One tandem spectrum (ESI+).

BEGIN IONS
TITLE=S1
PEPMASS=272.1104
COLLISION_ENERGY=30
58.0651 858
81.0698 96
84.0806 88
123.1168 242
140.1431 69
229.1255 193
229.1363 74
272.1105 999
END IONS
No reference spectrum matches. Tentative formulas, best first: C16H18NOS+ 0.48; C10H19NNaO6+ 0.16. By mass alone: 84.0806 C5H10N+, 81.0698 C6H9+, 58.0651 C3H8N+.
